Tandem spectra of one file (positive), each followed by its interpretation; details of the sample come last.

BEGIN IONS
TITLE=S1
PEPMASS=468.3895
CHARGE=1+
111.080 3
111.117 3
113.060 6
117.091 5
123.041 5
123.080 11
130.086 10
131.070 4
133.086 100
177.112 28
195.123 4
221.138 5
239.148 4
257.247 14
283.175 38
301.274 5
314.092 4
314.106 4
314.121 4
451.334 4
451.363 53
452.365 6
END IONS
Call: Tentatively Hexaethylene glycol monododecyl ether, CCCCCCCCCCCCOCCOCCOCCOCCOCCOCCO or a related isomer (C24H50O7, [M+NH4]+). Class: Organooxygen compounds. RT = 471 s.
Chance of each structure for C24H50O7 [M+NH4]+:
  Hexaethylene glycol monododecyl ether, CCCCCCCCCCCCOCCOCCOCCOCCOCCOCCO: 0.52
  other: 0.48
Fragment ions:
  113.060: C6H9O2+
  117.091: C6H13O2+
  123.080: C8H11O+
  195.123: C8H19O5+
  257.247: C16H33O2+
  283.175: C12H27O7+
  451.363: C24H51O7+ loss of NH3

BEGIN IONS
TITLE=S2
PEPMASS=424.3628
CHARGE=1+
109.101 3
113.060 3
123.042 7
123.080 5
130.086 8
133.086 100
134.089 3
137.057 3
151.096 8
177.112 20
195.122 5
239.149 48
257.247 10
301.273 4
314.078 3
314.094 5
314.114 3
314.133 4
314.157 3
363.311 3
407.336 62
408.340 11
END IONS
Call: Likely Laureth-5, CCCCCCCCCCCCOCCOCCOCCOCCOCCO or a close isomer (C22H46O6, [M+NH4]+). Class: Organooxygen compounds. RT = 472 s.
Chance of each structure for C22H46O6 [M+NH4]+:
  Laureth-5, CCCCCCCCCCCCOCCOCCOCCOCCOCCO: 0.76
  other: 0.24
Fragment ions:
  123.080: C8H11O+
  151.096: C6H15O4+
  195.122: C8H19O5+
  239.149: C10H23O6+
  407.336: C22H47O6+ loss of NH3

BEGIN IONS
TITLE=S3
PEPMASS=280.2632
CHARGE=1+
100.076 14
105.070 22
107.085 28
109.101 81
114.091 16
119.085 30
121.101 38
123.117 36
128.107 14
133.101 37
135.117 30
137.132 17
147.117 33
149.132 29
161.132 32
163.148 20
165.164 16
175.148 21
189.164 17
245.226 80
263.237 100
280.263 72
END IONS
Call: Tentatively the lipid FA 18:2 amide (C18H33NO, [M+H]+). RT = 476 s.
Fragment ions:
  100.076: C5H10NO+
  105.070: C8H9+
  107.085: C8H11+
  109.101: C8H13+
  114.091: C6H12NO+
  119.085: C9H11+
  121.101: C9H13+
  123.117: C9H15+
  128.107: C7H14NO+
  133.101: C10H13+
  135.117: C10H15+
  137.132: C10H17+
  147.117: C11H15+
  149.132: C11H17+
  163.148: C12H19+
  165.164: C12H21+
  245.226: C18H29+ loss of H2O + NH3
  263.237: C18H31O+ loss of NH3
  280.263: C18H34NO+ (precursor)

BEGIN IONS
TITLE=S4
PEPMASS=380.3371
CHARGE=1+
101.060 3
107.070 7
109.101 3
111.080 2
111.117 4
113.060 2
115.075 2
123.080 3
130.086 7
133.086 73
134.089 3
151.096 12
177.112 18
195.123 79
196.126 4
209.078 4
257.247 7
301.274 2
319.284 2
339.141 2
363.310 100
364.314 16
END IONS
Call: Tentatively 3,6,9,12-Tetraoxatetracosan-1-ol, CCCCCCCCCCCCOCCOCCOCCOCCO or a related isomer (C20H42O5, [M+NH4]+). Class: Organooxygen compounds. RT = 473 s.
Chance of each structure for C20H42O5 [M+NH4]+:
  3,6,9,12-Tetraoxatetracosan-1-ol, CCCCCCCCCCCCOCCOCCOCCOCCO: 0.54
  2-[2-[2-[2-(5-methylundecoxy)ethoxy]ethoxy]ethoxy]ethanol, CCCCCCC(C)CCCCOCCOCCOCCOCCO: 0.06
  2-[2-[2-[2-(3-methylundecoxy)ethoxy]ethoxy]ethoxy]ethanol, CCCCCCCCC(C)CCOCCOCCOCCOCCO: 0.05
  2-[2-[2-[2-(10-methylundecoxy)ethoxy]ethoxy]ethoxy]ethanol, CC(C)CCCCCCCCCOCCOCCOCCOCCO: 0.04
  other: 0.31
Fragment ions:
  107.070: C4H11O3+
  111.117: C8H15+
  151.096: C6H15O4+
  195.123: C8H19O5+
  363.310: C20H43O5+ loss of NH3

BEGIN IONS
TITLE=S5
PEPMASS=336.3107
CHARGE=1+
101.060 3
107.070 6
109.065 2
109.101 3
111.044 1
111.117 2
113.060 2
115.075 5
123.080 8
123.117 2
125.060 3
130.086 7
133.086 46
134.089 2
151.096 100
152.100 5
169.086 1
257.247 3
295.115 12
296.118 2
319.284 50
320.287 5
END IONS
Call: Likely Triethylene Glycol Monododecyl Ether, CCCCCCCCCCCCOCCOCCOCCO or a close isomer (C18H38O4, [M+NH4]+). Class: Organooxygen compounds. RT = 473 s.
Chance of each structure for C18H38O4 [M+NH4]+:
  Triethylene Glycol Monododecyl Ether, CCCCCCCCCCCCOCCOCCOCCO: 0.75
  2-[2-[2-(10-methylundecoxy)ethoxy]ethoxy]ethanol, CC(C)CCCCCCCCCOCCOCCOCCO: 0.03
  other: 0.22
Fragment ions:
  107.070: C4H11O3+
  115.075: C6H11O2+
  123.080: C8H11O+
  151.096: C6H15O4+
  319.284: C18H39O4+ loss of NH3

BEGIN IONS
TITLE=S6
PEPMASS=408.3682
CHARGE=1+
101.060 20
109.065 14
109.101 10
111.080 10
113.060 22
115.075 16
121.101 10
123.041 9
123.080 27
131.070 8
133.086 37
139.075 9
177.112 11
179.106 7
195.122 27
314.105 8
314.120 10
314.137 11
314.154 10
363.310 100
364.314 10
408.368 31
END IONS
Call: Best ion formula, uncertain: C22H50NO5+. RT = 473 s.
Chance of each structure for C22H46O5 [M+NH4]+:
  2-[2-[2-(2-tetradecoxyethoxy)ethoxy]ethoxy]ethanol, CCCCCCCCCCCCCCOCCOCCOCCOCCO: 0.25
  other: 0.75
Fragment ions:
  101.060: C5H9O2+
  109.065: C7H9O+
  109.101: C8H13+
  111.080: C7H11O+
  113.060: C6H9O2+
  115.075: C6H11O2+
  121.101: C9H13+
  123.080: C8H11O+
  131.070: C6H11O3+
  139.075: C8H11O2+
  195.122: C8H19O5+
  363.310: C20H43O5+ loss of C2H7N
  408.368: C22H50NO5+ (precursor)

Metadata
Source: Mus musculus
Acquired on: Q Exactive
Preparation in this study: Culture extracted with methanol-water (1:1), fractionated by C18 reversed-phase chromatography; fractions analysed on Q Exactive, ESI positive, C18 column, sulfadimethoxine internal standard.
Study design: Primary mouse neuronal cultures were fractionated by C18 reversed-phase chromatography and the collected fractions analysed by untargeted LC-MS/MS.
Method: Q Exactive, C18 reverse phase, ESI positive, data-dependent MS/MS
Extract: methanol-water (1:1), C18 fractions
Material: primary neuronal culture
Project: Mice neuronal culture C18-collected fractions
